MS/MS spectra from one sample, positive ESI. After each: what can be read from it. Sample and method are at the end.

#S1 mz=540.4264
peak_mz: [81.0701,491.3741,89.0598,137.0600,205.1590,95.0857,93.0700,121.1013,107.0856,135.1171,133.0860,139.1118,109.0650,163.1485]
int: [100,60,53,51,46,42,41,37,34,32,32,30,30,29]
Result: Tentative composition C31H58NO6+. The call may need more than this one scan. (p = 0.61). Retention 710 s.
Annotated peaks: 491.3741: C30H51O5+; 205.1590: C14H21O+; 163.1485: C12H19+; 139.1118: C9H15O+; 137.0600: C8H9O2+; 135.1171: C10H15+; 121.1013: C9H13+; 109.0650: C7H9O+; 107.0856: C8H11+; 95.0857: C7H11+; 93.0700: C7H9+; 81.0701: C6H9+

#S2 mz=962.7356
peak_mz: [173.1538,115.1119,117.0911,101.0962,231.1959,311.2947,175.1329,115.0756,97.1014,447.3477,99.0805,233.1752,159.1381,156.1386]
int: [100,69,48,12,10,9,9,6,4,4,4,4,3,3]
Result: Tentative composition C49H104NO16+. (p = 0.50). Retention 710 s.
Chance of each structure for C49H100O16 [M+NH4]+: CCCCOCC(C)OCC(C)OCC(C)OCC(C)OCC(C)OCC(C)OCC(C)OCC(C)OCC(C)OCC(C)OCC(C)OCC(C)OCC(C)OCC(C)OCC(C)O (in silico), p=13%; other, p=87%
Annotated peaks: 311.2947: C20H39O2+; 231.1959: C13H27O3+; 175.1329: C9H19O3+; 173.1538: C10H21O2+; 117.0911: C6H13O2+; 115.1119: C7H15O+; 115.0756: C6H11O2+; 101.0962: C6H13O+; 97.1014: C7H13+

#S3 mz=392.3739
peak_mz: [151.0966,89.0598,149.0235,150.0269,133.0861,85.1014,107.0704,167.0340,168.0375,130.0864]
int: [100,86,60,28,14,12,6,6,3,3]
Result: [M+NH4]+ of C22H46O4; probably 2-[2-(2-hexadecoxyethoxy)ethoxy]ethanol, CCCCCCCCCCCCCCCCOCCOCCOCCO or a near isomer. (p = 0.72). Retention 711 s.
Chance of each structure for C22H46O4 [M+NH4]+: 2-[2-(2-hexadecoxyethoxy)ethoxy]ethanol, CCCCCCCCCCCCCCCCOCCOCCOCCO, p=72%; other, p=28%
Annotated peaks: 151.0966: C6H15O4+; 107.0704: C4H11O3+; 85.1014: C6H13+

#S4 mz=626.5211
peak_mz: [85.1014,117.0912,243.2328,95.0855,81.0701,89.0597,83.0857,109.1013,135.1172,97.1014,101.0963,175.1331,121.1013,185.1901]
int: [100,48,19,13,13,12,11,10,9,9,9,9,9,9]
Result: Likely formula C33H68O9 ([M+NH4]+, ion C33H72NO9+). Class: Organooxygen compounds. A better scan would help confirm this. (p = 0.81). Retention 712 s.
Annotated peaks: 243.2328: C15H31O2+; 185.1901: C12H25O+; 175.1331: C9H19O3+; 135.1172: C10H15+; 121.1013: C9H13+; 117.0912: C6H13O2+; 109.1013: C8H13+; 101.0963: C6H13O+; 97.1014: C7H13+; 95.0855: C7H11+; 85.1014: C6H13+; 83.0857: C6H11+; 81.0701: C6H9+

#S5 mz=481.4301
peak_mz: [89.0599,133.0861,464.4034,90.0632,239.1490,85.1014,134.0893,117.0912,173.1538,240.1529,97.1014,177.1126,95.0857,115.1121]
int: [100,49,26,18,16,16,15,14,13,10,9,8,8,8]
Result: Neutral losses: NH3 to 464.4034. Small ions: 173.1538 C10H21O2+, 117.0912 C6H13O2+, 115.1121 C7H15O+, 97.1014 C7H13+, 95.0857 C7H11+, 89.0599 C4H9O2+, 85.1014 C6H13+. Commonly read as 89.0599 (polyethylene glycol unit), though other structures fit. Formula: undetermined. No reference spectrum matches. Retention 714 s.

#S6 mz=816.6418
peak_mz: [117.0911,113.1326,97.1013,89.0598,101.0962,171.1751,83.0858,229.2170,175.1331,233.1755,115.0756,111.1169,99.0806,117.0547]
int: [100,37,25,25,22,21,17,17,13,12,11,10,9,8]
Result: Likely formula C42H86O13 ([M+NH4]+, ion C42H90NO13+). Class: Organooxygen compounds. (p = 0.78). Retention 714 s.
Chance of each structure for C42H86O13 [M+NH4]+: CCCCCCCCOCC(C)OCC(C)OCC(C)OCC(C)OCC(C)OCC(C)OCC(C)OCC(C)OCC(C)OCC(C)OCCOCCO (in silico), p=10%; other, p=90%
Annotated peaks: 233.1755: C12H25O4+; 229.2170: C14H29O2+; 175.1331: C9H19O3+; 171.1751: C11H23O+; 117.0911: C6H13O2+; 117.0547: C5H9O3+; 115.0756: C6H11O2+; 113.1326: C8H17+; 111.1169: C8H15+; 101.0962: C6H13O+; 99.0806: C6H11O+; 97.1013: C7H13+; 89.0598: C4H9O2+; 83.0858: C6H11+

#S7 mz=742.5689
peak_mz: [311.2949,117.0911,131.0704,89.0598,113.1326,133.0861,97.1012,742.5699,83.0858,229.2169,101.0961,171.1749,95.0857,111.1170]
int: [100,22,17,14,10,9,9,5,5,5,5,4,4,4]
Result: Small ions: 131.0704 C6H11O3+, 117.0911 C6H13O2+, 113.1326 C8H17+, 97.1012 C7H13+, 89.0598 C4H9O2+. Tentative formulas, best first: C38H80NO12+ 0.23. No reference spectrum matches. Retention 715 s.

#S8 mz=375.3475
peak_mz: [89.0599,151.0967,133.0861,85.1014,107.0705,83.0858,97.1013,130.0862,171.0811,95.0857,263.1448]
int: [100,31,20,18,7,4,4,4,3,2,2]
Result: [M+H]+ of C22H46O4; probably 2-[2-(2-hexadecoxyethoxy)ethoxy]ethanol, CCCCCCCCCCCCCCCCOCCOCCOCCO or a near isomer. Class: Organooxygen compounds. (p = 0.70). Retention 716 s.
Chance of each structure for C22H46O4 [M+H]+: 2-[2-(2-hexadecoxyethoxy)ethoxy]ethanol, CCCCCCCCCCCCCCCCOCCOCCOCCO, p=70%; other, p=30%
Annotated peaks: 151.0967: C6H15O4+; 107.0705: C4H11O3+; 85.1014: C6H13+; 83.0858: C6H11+

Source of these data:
Source given for the study: environmental samples
Mass spectrometer: Q Exactive
Run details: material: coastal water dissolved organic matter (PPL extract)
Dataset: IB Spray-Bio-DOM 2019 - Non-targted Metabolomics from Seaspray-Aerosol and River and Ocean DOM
